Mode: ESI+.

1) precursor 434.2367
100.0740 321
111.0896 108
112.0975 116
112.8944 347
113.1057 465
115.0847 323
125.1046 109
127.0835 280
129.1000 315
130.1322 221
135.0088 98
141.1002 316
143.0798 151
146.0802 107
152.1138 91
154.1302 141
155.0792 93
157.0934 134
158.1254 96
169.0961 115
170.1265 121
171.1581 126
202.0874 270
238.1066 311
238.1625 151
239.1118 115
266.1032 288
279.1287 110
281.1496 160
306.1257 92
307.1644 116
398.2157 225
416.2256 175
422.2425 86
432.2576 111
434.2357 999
Neutral losses: H2O to 416.2256, 2 H2O to 398.2157. Low-mass fragments fit 171.1581 C8H19N4+, 170.1265 C8H16N3O+, 146.0802 C6H12NO3+, 143.0798 C6H11N2O2+, 130.1322 C6H16N3+, 115.0847 C5H11N2O+, 113.1057 C6H13N2+. No formula scored well. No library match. It comes off at 285 s. Energy setting: 32.

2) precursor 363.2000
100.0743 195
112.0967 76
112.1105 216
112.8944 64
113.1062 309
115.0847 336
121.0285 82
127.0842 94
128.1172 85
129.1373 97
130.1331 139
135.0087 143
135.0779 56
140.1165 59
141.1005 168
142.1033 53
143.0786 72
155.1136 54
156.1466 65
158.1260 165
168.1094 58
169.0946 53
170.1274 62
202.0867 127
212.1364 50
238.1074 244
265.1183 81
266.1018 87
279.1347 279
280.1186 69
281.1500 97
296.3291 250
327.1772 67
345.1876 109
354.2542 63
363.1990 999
Neutral losses: 2 H2O to 327.1772. Low-mass fragments fit 140.1165 C7H14N3+, 130.1331 C6H16N3+, 129.1373 C7H17N2+, 115.0847 C5H11N2O+, 113.1062 C6H13N2+, 112.1105 C7H14N+. No formula scored well. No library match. It comes off at 286 s. Energy setting: 27.

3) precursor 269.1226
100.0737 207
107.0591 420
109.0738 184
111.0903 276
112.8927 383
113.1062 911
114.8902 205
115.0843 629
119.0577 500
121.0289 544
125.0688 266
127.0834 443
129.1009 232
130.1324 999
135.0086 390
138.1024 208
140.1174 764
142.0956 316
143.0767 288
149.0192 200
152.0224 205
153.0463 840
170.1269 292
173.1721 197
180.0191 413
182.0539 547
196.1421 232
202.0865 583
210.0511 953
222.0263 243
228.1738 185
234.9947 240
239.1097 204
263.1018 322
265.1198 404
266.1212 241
Tentative composition C14H18N2NaO2+. Another ion of the same compound would help confirm this. It comes off at 286 s. Energy setting: 19.

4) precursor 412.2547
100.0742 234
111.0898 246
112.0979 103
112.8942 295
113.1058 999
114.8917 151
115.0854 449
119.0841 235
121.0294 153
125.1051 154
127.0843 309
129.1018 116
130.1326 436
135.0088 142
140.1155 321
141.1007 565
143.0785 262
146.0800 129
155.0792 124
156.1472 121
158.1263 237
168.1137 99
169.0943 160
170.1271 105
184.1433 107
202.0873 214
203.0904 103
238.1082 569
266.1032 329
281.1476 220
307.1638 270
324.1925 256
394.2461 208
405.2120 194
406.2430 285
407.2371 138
Low-mass fragments fit 170.1271 C8H16N3O+, 146.0800 C6H12NO3+, 130.1326 C6H16N3+, 129.1018 C6H13N2O+, 119.0841 C9H11+, 115.0854 C5H11N2O+, 113.1058 C6H13N2+. No formula scored well. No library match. It comes off at 286 s. Energy setting: 31.

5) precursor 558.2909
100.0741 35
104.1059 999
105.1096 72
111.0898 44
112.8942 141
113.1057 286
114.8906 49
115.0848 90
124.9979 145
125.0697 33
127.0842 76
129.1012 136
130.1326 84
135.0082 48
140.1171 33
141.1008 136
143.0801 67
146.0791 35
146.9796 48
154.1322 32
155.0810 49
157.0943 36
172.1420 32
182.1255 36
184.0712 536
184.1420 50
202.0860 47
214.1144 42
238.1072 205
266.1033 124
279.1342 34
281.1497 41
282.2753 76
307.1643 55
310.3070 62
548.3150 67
Tentative composition C26H50KNO7P+. It comes off at 287 s. Energy setting: 42.2.
Assigned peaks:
  104.1059 C5H14NO+
  124.9979 C2H6O4P+
  282.2753 C18H36NO+
  310.3070 C20H40NO+

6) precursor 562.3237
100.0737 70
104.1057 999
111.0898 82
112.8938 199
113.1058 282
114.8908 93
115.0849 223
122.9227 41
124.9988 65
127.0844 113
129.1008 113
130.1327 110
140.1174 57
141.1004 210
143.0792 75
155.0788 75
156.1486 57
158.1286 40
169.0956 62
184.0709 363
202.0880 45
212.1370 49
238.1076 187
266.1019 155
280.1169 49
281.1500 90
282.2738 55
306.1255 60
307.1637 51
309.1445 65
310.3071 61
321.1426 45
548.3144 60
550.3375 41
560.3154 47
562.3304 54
The ion is C26H54KNO7P+. Another ion of the same compound would help confirm this. It comes off at 287 s. Energy setting: 43.

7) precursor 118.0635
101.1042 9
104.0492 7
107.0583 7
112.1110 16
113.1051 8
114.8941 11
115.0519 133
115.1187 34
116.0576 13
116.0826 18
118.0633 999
The ion is C8H8N+. Possibly formed in the source. It comes off at 291 s. Energy setting: 7.

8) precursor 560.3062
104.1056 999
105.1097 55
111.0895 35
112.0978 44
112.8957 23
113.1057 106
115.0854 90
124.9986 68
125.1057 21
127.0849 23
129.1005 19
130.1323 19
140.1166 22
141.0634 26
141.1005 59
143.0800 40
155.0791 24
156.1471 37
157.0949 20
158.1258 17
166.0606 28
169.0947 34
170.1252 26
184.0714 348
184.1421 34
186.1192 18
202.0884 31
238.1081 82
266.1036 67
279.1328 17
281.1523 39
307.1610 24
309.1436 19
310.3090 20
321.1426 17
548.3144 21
Tentatively the lipid LPC 18:1 (C26H52NO7P, [M+K]+). Another ion of the same compound would help confirm this. It comes off at 294 s. Energy setting: 42.
Assigned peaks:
  104.1056 C5H14NO+

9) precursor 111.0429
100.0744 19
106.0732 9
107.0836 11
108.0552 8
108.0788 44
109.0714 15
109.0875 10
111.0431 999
Tentative composition C6H7O2+. Possibly formed in the source. It comes off at 294 s. Energy setting: 6.

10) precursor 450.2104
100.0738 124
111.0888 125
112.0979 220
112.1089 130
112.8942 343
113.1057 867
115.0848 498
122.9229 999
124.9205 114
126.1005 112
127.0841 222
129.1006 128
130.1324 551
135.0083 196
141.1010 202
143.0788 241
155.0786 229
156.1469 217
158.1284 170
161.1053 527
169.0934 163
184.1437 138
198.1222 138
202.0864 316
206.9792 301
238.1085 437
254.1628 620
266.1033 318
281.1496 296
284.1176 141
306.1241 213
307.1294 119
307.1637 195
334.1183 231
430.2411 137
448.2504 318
Low-mass fragments fit 161.1053 C10H13N2+, 130.1324 C6H16N3+, 115.0848 C5H11N2O+, 113.1057 C6H13N2+. No formula scored well. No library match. It comes off at 296 s. Energy setting: 34.

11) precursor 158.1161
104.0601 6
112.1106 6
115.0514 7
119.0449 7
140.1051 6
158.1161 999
Ion C8H16NO2+, likely [M+H]+ of C8H15NO2; structure open. It comes off at 298 s. Energy setting: 10.

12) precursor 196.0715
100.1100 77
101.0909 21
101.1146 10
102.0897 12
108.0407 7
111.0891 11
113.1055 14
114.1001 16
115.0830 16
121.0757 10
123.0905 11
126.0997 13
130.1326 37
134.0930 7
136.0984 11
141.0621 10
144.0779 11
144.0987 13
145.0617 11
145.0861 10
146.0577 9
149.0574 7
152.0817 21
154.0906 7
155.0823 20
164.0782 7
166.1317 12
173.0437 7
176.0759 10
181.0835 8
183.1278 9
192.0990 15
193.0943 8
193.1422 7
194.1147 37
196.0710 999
Tentative composition C8H15KNO2+. Another ion of the same compound would help confirm this. It comes off at 301 s. Energy setting: 13.

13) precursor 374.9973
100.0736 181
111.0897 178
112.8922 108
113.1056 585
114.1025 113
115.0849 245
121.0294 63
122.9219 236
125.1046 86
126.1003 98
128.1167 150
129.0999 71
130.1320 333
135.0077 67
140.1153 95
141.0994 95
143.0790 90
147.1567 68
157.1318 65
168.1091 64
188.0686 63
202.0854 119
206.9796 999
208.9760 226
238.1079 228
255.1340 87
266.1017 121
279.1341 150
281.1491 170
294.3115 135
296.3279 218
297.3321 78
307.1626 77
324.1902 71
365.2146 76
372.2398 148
Tentative composition C15H10F2KN2O3S+. Another ion of the same compound would help confirm this. Much of the strong signal is not assigned to this ion. It comes off at 302 s. Energy setting: 28.

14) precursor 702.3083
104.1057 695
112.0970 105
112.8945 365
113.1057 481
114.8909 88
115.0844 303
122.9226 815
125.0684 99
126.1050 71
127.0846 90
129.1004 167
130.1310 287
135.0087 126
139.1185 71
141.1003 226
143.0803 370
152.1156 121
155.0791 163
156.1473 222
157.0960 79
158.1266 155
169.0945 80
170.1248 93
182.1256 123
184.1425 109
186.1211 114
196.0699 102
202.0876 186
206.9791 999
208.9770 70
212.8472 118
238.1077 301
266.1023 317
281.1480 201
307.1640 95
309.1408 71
Low-mass fragments fit 158.1266 C7H16N3O+, 157.0960 C7H13N2O2+, 156.1473 C8H18N3+, 143.0803 C6H11N2O2+, 113.1057 C6H13N2+, 104.1057 C5H14NO+. Possible markers: 104.1057 (choline). No formula scored well. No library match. It comes off at 303 s. Energy setting: 54.

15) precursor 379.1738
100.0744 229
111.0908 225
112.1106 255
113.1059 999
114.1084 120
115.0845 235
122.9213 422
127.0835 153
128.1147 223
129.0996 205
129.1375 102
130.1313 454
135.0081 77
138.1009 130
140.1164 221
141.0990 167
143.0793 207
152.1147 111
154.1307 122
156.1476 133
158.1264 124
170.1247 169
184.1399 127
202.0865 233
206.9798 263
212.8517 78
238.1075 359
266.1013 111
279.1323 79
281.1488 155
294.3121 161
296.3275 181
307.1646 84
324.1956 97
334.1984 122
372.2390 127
Low-mass fragments fit 156.1476 C8H18N3+, 140.1164 C7H14N3+, 138.1009 C7H12N3+, 129.1375 C7H17N2+, 113.1059 C6H13N2+, 112.1106 C7H14N+, 111.0908 C6H11N2+. No formula scored well. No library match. It comes off at 306 s. Energy setting: 28.

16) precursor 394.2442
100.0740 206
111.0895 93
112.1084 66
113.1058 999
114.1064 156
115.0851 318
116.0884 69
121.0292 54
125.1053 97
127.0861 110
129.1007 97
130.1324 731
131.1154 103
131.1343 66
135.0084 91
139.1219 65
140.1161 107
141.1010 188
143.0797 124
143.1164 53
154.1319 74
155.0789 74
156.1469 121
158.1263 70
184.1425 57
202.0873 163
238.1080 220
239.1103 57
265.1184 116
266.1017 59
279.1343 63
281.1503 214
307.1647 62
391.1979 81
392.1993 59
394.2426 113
Low-mass fragments fit 154.1319 C8H16N3+, 143.0797 C6H11N2O2+, 140.1161 C7H14N3+, 139.1219 C8H15N2+, 130.1324 C6H16N3+, 127.0861 C6H11N2O+, 115.0851 C5H11N2O+, 113.1058 C6H13N2+. No formula scored well. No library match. It comes off at 307 s. Energy setting: 29.

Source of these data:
Species: Homo sapiens
Acquired on: Agilent 6550 QTOF
Method: HILIC positive mode
Clinical group: unexplained infertility
Material: follicular fluid
Sample: sample source: Follicular fluid; fertility status: UI
Data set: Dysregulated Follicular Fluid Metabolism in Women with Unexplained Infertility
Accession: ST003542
